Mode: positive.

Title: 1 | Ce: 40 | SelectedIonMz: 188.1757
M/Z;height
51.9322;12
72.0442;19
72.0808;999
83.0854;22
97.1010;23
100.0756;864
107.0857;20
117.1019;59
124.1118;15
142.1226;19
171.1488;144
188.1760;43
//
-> Likely N8-Acetylspermidine, CC(=O)NCCCCNCCCN or a close isomer (C9H21N3O, [M+H]+). Class: Carboximidic acids and derivatives. (p = 0.71). Eluted at 18.0 min.
Annotated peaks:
- m/z 188.1760 C9H22N3O+ precursor
- m/z 171.1488 C9H19N2O+ (loss of NH3)
- m/z 117.1019 C5H13N2O+ (loss of C4H9N)
- m/z 100.0756 C5H10NO+ (loss of C4H12N2)
- m/z 72.0808 C4H10N+
Possible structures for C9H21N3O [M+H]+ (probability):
- 30% N1-Acetylspermidine, CC(=O)NCCCNCCCCN
- 6% N8-Acetylspermidine, CC(=O)NCCCCNCCCN
- 64% not listed

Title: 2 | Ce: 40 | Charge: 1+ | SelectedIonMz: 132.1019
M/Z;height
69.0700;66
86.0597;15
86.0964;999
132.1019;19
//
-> Tentatively Isoleucine, CCC(C)C(N)C(=O)O or a related isomer (C6H13NO2, [M+H]+). Class: Carboxylic acids and derivatives. (p = 0.53). Eluted at 18.1 min.
Annotated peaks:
- m/z 132.1019 C6H14NO2+ precursor
- m/z 86.0964 C5H12N+ (loss of CH2O2)
- m/z 69.0700 C5H9+ (loss of CH5NO2)
Possible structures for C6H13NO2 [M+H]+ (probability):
- 53% Isoleucine, CCC(C)C(N)C(=O)O
- 9% Leucine, CC(C)CC(N)C(=O)O
- 3% Norleucine, CCCCC(N)C(=O)O
- 35% not listed

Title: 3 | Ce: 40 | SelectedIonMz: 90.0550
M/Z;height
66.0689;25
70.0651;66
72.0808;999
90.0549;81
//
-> Composition C3H8NO2+; not identified further. Some main peaks are unassigned, so the spectrum may be mixed. Eluted at 18.1 min.

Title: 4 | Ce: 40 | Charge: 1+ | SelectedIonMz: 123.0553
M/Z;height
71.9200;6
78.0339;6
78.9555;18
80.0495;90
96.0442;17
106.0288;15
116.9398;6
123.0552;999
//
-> Likely Nicotinamide, NC(=O)c1cccnc1 or a close isomer (C6H6N2O, [M+H]+). Class: Pyridines and derivatives. (p = 0.73). Eluted at 18.1 min.
Annotated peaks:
- m/z 123.0552 C6H7N2O+ precursor
- m/z 106.0288 C6H4NO+ (loss of NH3)
- m/z 96.0442 C5H6NO+ (loss of HCN)
- m/z 80.0495 C5H6N+ (loss of HNCO)
- m/z 78.0339 C5H4N+ (loss of CH3NO)
Possible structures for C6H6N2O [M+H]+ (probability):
- 45% Nicotinamide, NC(=O)c1cccnc1
- 55% not listed

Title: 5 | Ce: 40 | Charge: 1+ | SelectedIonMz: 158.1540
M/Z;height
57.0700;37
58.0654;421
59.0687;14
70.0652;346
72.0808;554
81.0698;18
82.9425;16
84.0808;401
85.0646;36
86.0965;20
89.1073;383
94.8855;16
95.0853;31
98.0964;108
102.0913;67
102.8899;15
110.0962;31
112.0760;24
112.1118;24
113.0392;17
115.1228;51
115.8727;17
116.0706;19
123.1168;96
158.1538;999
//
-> Likely formula C9H19NO ([M+H]+, ion C9H20NO+). (p = 0.74) The spectrum may be mixed. Eluted at 18.1 min.
Annotated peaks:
- m/z 158.1538 C9H20NO+ precursor
- m/z 123.1168 C9H15+ (loss of H2O + NH3)
- m/z 112.1118 C7H14N+ (loss of C2H6O)
- m/z 110.0962 C7H12N+ (loss of C2H8O)
- m/z 102.0913 C5H12NO+ (loss of C4H8)
- m/z 98.0964 C6H12N+ (loss of C3H8O)
- m/z 95.0853 C7H11+ (loss of C2H9NO)
- m/z 85.0646 C5H9O+ (loss of C4H11N)
- m/z 84.0808 C5H10N+ (loss of C4H10O)
- m/z 72.0808 C4H10N+ (loss of C5H10O)
- m/z 70.0652 C4H8N+ (loss of C5H12O)
- m/z 58.0654 C3H8N+
- m/z 57.0700 C4H9+
Possible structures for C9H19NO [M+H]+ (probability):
- 44% 2,2,6,6-Tetramethyl-4-piperidinol, CC1(C)CC(O)CC(C)(C)N1
- 56% not listed

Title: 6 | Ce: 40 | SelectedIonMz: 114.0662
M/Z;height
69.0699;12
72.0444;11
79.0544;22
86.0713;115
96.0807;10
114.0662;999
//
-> Likely formula C4H7N3O ([M+H]+, ion C4H8N3O+). (p = 0.89). Eluted at 18.1 min.
Annotated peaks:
- m/z 114.0662 C4H8N3O+ precursor
- m/z 86.0713 C3H8N3+ (loss of CO)
- m/z 72.0444 C3H6NO+ (loss of CH2N2)
Possible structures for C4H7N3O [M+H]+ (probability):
- 17% Creatinine, Cn1cc(O)nc1N
- 83% not listed

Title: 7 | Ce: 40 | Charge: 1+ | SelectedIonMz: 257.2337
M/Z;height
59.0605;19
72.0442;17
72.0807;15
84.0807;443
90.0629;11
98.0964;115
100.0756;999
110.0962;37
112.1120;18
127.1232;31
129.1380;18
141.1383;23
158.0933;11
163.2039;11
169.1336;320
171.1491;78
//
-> Likely formula C13H28N4O ([M+H]+, ion C13H29N4O+). (p = 0.74). Eluted at 18.1 min.
Annotated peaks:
- m/z 171.1491 C9H19N2O+ (loss of C4H10N2)
- m/z 169.1336 C9H17N2O+ (loss of C4H12N2)
- m/z 100.0756 C5H10NO+
- m/z 98.0964 C6H12N+
- m/z 84.0807 C5H10N+

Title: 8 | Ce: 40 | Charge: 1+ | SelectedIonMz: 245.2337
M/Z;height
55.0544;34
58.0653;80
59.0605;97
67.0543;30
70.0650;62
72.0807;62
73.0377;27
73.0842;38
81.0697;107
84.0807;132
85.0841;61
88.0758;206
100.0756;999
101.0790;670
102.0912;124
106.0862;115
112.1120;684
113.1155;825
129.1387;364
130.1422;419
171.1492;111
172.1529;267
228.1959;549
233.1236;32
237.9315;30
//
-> [M+H]+ of C12H28N4O: N1-acetylspermine, CC(=O)NCCCNCCCCNCCCN. Eluted at 18.2 min.

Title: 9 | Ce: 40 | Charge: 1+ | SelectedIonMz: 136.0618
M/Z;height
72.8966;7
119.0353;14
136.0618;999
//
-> Composition C5H6N5+; not identified further. Class: Imidazopyrimidines. A better scan would help confirm this. (p = 0.98). Eluted at 18.2 min.
Annotated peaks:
- m/z 136.0618 C5H6N5+ precursor
- m/z 119.0353 C5H3N4+ (loss of NH3)

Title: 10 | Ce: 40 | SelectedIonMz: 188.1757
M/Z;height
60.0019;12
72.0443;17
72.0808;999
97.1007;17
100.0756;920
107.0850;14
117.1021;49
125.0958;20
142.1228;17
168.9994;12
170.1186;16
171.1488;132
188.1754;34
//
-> Likely N8-Acetylspermidine, CC(=O)NCCCCNCCCN or a close isomer (C9H21N3O, [M+H]+). Class: Carboximidic acids and derivatives. (p = 0.71). Eluted at 18.2 min.
Annotated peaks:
- m/z 188.1754 C9H22N3O+ precursor
- m/z 171.1488 C9H19N2O+ (loss of NH3)
- m/z 117.1021 C5H13N2O+ (loss of C4H9N)
- m/z 100.0756 C5H10NO+ (loss of C4H12N2)
- m/z 72.0808 C4H10N+
Possible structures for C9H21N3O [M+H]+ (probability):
- 30% N1-Acetylspermidine, CC(=O)NCCCNCCCCN
- 6% N8-Acetylspermidine, CC(=O)NCCCCNCCCN
- 64% not listed

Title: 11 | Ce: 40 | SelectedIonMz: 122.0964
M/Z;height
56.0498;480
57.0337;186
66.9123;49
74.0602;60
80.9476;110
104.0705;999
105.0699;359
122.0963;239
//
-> Composition C8H12N+; not identified further. The spectrum may be mixed. Eluted at 18.2 min.

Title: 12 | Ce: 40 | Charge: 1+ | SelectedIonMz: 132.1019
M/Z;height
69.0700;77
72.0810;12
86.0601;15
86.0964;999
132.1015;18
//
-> Tentatively Isoleucine, CCC(C)C(N)C(=O)O or a related isomer (C6H13NO2, [M+H]+). Class: Carboxylic acids and derivatives. (p = 0.53). Eluted at 18.3 min.
Annotated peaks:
- m/z 132.1015 C6H14NO2+ precursor
- m/z 86.0964 C5H12N+ (loss of CH2O2)
- m/z 69.0700 C5H9+ (loss of CH5NO2)
Possible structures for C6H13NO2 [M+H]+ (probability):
- 53% Isoleucine, CCC(C)C(N)C(=O)O
- 9% Leucine, CC(C)CC(N)C(=O)O
- 3% Norleucine, CCCCC(N)C(=O)O
- 35% not listed

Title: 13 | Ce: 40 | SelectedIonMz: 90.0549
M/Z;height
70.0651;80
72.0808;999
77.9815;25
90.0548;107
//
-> Composition C3H8NO2+; not identified further. Some main peaks are unassigned, so the spectrum may be mixed. Eluted at 18.3 min.

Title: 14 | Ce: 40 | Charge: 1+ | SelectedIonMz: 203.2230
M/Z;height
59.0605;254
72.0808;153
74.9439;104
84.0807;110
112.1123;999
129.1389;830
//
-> Composition C10H27N4+; not identified further. Class: Organonitrogen compounds. (p = 1.00). Eluted at 18.3 min.
Annotated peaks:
- m/z 129.1389 C7H17N2+ (loss of C3H10N2)
- m/z 84.0807 C5H10N+
- m/z 72.0808 C4H10N+
- m/z 59.0605 C2H7N2+

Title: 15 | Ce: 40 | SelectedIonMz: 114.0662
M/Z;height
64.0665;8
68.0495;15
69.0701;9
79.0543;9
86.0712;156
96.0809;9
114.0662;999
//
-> Tentatively Creatinine, CN1CC(=O)NC1=N or a related isomer (C4H7N3O, [M+H]+). Class: Carboxylic acids and derivatives. (p = 0.52). Eluted at 18.3 min.
Annotated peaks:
- m/z 114.0662 C4H8N3O+ precursor
- m/z 86.0712 C3H8N3+ (loss of CO)
Possible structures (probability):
- 37% Creatinine, CN1CC(=O)NC1=N as [M+H]+
- 7% Creatine, CN(CC(=O)O)C(=N)N as [M+H-H2O]+
- 56% not listed

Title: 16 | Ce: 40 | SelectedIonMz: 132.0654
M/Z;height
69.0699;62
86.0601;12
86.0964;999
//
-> Composition C5H10NO3+; not identified further. A better scan would help confirm this. Some main peaks are unassigned, so the spectrum may be mixed. The spectrum may be mixed. Eluted at 18.3 min.

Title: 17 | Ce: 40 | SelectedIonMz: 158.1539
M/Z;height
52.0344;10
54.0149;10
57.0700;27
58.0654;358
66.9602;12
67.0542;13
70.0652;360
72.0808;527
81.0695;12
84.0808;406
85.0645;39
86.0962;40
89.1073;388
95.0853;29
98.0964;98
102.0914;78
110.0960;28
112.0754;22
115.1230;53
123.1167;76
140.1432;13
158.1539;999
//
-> Likely formula C9H19NO ([M+H]+, ion C9H20NO+). (p = 0.74) The spectrum may be mixed. Eluted at 18.3 min.
Annotated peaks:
- m/z 158.1539 C9H20NO+ precursor
- m/z 123.1167 C9H15+ (loss of H2O + NH3)
- m/z 110.0960 C7H12N+ (loss of C2H8O)
- m/z 102.0914 C5H12NO+ (loss of C4H8)
- m/z 98.0964 C6H12N+ (loss of C3H8O)
- m/z 95.0853 C7H11+ (loss of C2H9NO)
- m/z 86.0962 C5H12N+ (loss of C4H8O)
- m/z 85.0645 C5H9O+ (loss of C4H11N)
- m/z 84.0808 C5H10N+ (loss of C4H10O)
- m/z 72.0808 C4H10N+ (loss of C5H10O)
- m/z 70.0652 C4H8N+ (loss of C5H12O)
- m/z 58.0654 C3H8N+
- m/z 57.0700 C4H9+
Possible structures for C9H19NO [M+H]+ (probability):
- 44% 2,2,6,6-Tetramethyl-4-piperidinol, CC1(C)CC(O)CC(C)(C)N1
- 56% not listed

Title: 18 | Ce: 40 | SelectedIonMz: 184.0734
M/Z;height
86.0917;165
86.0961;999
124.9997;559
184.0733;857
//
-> [M]+ of C5H15NO4P: Phosphocholine, C[N+](C)(C)CCOP(=O)([O-])O. A better scan would help confirm this. (p = 0.90) The spectrum may be mixed. Eluted at 18.4 min.
Annotated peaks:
- m/z 184.0733 C5H15NO4P+ precursor
- m/z 124.9997 C2H6O4P+ (loss of C3H9N)
- m/z 86.0961 C5H12N+ (loss of H3PO4)
Possible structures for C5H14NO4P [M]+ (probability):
- 90% Phosphocholine, C[N+](C)(C)CCOP(=O)([O-])O
- 10% not listed

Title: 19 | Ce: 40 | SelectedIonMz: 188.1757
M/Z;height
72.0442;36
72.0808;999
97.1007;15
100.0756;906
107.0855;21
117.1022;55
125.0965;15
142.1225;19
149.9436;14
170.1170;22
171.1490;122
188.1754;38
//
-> Likely N8-Acetylspermidine, CC(=O)NCCCCNCCCN or a close isomer (C9H21N3O, [M+H]+). Class: Carboximidic acids and derivatives. (p = 0.71). Eluted at 18.4 min.
Annotated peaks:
- m/z 188.1754 C9H22N3O+ precursor
- m/z 171.1490 C9H19N2O+ (loss of NH3)
- m/z 117.1022 C5H13N2O+ (loss of C4H9N)
- m/z 100.0756 C5H10NO+ (loss of C4H12N2)
- m/z 72.0808 C4H10N+
Possible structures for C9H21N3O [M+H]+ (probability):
- 30% N1-Acetylspermidine, CC(=O)NCCCNCCCCN
- 6% N8-Acetylspermidine, CC(=O)NCCCCNCCCN
- 64% not listed

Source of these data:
Species: Homo sapiens
Instrument: Thermo Q Exactive Plus Orbitrap
Material: tumor-infiltrating myeloid cells
Clinical group: glioblastoma
Run details: treatment: Tumor; chromatography: HILIC; Water''s Xbridge amide (100 x 3mm, 3.5 um)
Title: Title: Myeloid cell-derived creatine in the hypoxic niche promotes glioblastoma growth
